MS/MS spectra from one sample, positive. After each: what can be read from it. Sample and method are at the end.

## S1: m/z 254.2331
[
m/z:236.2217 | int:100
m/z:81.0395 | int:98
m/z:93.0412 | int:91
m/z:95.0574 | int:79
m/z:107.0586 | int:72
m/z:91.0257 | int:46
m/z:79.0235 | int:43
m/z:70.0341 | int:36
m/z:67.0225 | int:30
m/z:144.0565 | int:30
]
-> Mass differences fit H2O to 236.2217. No confident formula. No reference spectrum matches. RT = 4.2 min

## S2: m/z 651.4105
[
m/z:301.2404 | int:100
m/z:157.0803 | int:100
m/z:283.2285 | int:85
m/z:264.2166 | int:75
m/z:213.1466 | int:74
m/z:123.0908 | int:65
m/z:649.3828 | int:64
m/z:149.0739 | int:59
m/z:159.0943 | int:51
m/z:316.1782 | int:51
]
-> Low-mass fragments fit 123.0908 C7H11N2+. No confident formula. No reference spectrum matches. RT = 4.3 min

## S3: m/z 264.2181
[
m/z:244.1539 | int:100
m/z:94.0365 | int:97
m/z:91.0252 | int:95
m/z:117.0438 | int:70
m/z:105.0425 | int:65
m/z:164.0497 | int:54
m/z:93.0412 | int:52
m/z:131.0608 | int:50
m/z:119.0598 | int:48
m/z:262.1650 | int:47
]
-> Low-mass fragments fit 119.0598 C7H7N2+. No confident formula. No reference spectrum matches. RT = 4.3 min

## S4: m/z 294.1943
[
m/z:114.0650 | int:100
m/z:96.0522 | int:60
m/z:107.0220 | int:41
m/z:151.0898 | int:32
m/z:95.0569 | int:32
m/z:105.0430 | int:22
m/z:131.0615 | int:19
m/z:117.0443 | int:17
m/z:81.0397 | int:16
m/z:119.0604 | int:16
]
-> Low-mass fragments fit 119.0604 C7H7N2+, 117.0443 C7H5N2+. No confident formula. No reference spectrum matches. RT = 4.3 min

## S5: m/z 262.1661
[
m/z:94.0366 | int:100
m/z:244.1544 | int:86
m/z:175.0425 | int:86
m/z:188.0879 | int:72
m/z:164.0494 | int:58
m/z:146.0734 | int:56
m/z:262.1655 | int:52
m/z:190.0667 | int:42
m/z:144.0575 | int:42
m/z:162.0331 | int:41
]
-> Mass differences fit H2O to 244.1544. No confident formula. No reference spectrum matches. RT = 4.3 min

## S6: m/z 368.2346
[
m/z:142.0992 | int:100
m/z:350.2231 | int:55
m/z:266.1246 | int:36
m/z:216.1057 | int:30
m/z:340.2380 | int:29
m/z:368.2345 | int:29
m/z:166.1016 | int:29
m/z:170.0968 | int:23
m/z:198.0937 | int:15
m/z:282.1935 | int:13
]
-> Mass differences fit H2O to 350.2231, CO to 340.2380. Low-mass fragments fit 170.0968 C12H12N+. No confident formula. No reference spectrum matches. RT = 4.4 min

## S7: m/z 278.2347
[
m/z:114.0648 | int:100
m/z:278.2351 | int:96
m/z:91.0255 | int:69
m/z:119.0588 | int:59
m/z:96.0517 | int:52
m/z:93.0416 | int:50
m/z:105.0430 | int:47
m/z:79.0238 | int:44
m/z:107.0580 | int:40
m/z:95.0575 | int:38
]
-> No confident formula. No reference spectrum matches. RT = 4.4 min

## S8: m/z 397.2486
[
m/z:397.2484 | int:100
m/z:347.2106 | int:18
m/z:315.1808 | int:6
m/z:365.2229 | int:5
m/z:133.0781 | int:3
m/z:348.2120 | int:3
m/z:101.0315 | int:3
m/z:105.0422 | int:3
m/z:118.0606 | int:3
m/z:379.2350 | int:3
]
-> Mass differences fit CH4O to 365.2229. No confident formula. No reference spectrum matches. RT = 4.5 min

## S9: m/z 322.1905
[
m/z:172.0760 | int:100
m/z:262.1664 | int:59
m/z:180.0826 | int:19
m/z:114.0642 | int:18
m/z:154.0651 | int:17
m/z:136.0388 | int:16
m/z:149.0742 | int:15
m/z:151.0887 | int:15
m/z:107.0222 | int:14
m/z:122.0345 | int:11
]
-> Low-mass fragments fit 122.0345 C5H4N3O+. No confident formula. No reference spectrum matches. RT = 4.5 min

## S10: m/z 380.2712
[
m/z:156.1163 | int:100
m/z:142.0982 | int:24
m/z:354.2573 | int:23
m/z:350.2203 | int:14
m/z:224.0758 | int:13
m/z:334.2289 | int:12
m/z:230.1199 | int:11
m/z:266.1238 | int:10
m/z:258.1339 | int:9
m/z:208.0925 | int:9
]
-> Mass differences fit C2H6O to 334.2289. No confident formula. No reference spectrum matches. RT = 4.6 min

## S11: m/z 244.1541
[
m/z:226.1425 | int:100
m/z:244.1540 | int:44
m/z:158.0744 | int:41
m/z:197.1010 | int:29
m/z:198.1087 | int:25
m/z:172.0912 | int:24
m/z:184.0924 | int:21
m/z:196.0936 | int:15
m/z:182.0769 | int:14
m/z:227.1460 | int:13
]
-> Ion formula probably C12H22NO4+. Some main peaks are unassigned, so the spectrum may be mixed. RT = 4.7 min

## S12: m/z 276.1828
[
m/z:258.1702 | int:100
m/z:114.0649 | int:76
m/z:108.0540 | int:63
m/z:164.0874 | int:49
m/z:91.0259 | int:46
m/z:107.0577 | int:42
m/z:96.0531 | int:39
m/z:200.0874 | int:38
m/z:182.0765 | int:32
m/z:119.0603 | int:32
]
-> Low-mass fragments fit 119.0603 C7H7N2+. No confident formula. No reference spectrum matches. RT = 4.7 min

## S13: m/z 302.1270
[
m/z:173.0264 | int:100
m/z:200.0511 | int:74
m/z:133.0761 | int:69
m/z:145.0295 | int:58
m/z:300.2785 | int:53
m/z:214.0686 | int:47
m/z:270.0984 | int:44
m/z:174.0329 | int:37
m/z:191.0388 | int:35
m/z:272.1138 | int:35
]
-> Low-mass fragments fit 133.0761 C8H9N2+. No confident formula. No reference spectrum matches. RT = 4.7 min

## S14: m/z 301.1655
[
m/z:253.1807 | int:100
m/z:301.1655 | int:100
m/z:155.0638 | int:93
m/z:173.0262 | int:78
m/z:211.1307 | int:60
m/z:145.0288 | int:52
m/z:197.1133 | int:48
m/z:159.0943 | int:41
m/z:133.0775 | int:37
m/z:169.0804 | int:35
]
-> No confident formula. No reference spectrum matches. RT = 4.8 min

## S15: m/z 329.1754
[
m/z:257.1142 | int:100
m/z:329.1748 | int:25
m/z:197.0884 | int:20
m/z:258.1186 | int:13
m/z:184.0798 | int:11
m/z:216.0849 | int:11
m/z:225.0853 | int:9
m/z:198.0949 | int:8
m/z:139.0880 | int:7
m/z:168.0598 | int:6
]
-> Ion formula probably C20H25O4+. Some main peaks are unassigned, so the spectrum may be mixed. RT = 4.8 min

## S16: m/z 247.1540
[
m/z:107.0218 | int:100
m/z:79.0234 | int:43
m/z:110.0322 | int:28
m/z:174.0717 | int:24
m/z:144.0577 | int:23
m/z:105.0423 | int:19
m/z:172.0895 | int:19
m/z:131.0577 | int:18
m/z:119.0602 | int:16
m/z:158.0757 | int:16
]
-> Low-mass fragments fit 119.0602 C7H7N2+. No confident formula. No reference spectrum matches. RT = 4.9 min

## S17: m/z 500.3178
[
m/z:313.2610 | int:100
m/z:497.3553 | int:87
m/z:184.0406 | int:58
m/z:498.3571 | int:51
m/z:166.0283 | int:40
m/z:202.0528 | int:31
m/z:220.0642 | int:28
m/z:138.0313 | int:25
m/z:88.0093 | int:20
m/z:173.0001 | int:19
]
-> No confident formula. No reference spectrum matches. RT = 4.9 min

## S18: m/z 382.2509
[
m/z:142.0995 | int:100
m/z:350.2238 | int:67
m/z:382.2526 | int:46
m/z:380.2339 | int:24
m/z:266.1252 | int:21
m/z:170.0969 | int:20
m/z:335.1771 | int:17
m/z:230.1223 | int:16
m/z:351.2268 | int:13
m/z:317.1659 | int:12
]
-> Mass differences fit CH4O to 350.2238. Low-mass fragments fit 170.0969 C12H12N+. Tentative formulas, best first: C21H37NO3P+ (score 0.08, explains 52%). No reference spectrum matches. RT = 5.0 min

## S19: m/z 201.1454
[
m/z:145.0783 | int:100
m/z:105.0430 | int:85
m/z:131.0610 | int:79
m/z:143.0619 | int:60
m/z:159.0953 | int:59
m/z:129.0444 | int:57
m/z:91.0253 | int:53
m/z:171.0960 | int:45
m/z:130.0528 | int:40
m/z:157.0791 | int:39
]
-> No confident formula. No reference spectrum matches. RT = 5.3 min

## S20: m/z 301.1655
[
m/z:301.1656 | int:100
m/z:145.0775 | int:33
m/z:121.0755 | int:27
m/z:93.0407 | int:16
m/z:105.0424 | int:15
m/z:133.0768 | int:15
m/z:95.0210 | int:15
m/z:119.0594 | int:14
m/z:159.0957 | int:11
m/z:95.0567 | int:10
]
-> Low-mass fragments fit 121.0755 C7H9N2+. No confident formula. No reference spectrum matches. RT = 5.3 min

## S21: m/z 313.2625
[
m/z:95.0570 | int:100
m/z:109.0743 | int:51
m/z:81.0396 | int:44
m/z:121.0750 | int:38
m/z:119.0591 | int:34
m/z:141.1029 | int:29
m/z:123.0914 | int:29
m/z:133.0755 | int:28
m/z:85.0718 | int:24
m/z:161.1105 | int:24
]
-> Low-mass fragments fit 141.1029 C7H13N2O+, 133.0755 C8H9N2+, 123.0914 C7H11N2+. No confident formula. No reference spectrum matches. RT = 5.4 min

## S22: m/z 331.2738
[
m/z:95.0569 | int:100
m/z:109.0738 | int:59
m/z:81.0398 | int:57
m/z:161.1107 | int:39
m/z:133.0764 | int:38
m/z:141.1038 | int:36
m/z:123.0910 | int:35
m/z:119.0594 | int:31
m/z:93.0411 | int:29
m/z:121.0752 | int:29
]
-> Low-mass fragments fit 133.0764 C8H9N2+, 123.0910 C7H11N2+, 121.0752 C7H9N2+. No confident formula. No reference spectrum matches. RT = 5.4 min

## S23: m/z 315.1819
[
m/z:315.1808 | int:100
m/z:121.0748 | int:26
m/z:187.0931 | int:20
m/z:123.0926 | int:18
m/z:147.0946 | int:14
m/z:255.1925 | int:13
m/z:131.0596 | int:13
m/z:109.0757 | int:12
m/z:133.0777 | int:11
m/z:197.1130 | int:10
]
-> Low-mass fragments fit 131.0596 C8H7N2+, 123.0926 C7H11N2+, 109.0757 C6H9N2+. No confident formula. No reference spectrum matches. RT = 5.6 min

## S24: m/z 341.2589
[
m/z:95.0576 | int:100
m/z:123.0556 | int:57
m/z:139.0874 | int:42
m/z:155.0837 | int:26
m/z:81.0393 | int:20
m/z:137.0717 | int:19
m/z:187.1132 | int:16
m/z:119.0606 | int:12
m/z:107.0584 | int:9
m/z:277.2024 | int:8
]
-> Low-mass fragments fit 139.0874 C7H11N2O+, 123.0556 C6H7N2O+, 119.0606 C7H7N2+. No confident formula. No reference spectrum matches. RT = 5.7 min

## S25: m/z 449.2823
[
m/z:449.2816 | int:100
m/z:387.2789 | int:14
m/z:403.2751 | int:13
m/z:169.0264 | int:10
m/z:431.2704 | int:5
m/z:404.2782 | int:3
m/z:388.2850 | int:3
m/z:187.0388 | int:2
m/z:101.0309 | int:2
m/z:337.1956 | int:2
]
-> Mass differences fit H2O to 431.2704, CH2O2 to 403.2751. No confident formula. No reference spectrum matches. RT = 5.7 min

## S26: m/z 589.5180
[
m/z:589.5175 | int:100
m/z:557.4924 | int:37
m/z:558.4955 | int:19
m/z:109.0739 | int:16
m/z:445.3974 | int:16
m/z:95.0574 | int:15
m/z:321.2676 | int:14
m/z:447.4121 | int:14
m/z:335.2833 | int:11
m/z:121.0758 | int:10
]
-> Mass differences fit CH4O to 557.4924. Low-mass fragments fit 121.0758 C7H9N2+. No confident formula. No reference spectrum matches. RT = 5.8 min

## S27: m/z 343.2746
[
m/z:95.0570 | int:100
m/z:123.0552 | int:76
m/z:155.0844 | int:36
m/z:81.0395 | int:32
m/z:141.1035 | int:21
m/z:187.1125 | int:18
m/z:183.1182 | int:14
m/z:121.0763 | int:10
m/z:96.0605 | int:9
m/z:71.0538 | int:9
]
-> Low-mass fragments fit 121.0763 C7H9N2+. No confident formula. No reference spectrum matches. RT = 5.9 min

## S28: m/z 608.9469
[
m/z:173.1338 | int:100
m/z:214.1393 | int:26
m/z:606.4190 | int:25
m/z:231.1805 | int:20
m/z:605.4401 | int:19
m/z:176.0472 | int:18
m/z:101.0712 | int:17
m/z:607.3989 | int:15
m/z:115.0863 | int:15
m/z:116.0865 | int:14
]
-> Low-mass fragments fit 115.0863 C5H11N2O+, 101.0712 C4H9N2O+. No confident formula. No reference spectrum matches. RT = 7.1 min

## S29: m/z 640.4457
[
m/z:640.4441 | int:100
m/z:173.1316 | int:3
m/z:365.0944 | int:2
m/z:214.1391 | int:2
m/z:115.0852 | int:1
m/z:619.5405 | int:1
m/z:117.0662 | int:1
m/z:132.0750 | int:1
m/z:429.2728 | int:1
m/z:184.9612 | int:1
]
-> Low-mass fragments fit 173.1316 C13H17+. No confident formula. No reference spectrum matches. RT = 7.2 min

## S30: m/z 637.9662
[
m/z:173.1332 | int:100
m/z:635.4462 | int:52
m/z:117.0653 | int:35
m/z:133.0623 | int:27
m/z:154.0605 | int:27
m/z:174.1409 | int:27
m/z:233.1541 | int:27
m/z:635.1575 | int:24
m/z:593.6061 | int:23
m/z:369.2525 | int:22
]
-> Low-mass fragments fit 173.1332 C13H17+, 154.0605 C6H8N3O2+, 117.0653 C4H9N2O2+. No confident formula. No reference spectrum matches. RT = 7.3 min

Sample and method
Species: Chalciporus piperatus
MS platform: impact HD
Extract: methanol
Material: mushroom fruiting body tissue
Setting: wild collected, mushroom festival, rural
Project: Mount Pisgah Mushrooms 2019 Samples
Tags: Mushrooms, Mount Pisgah
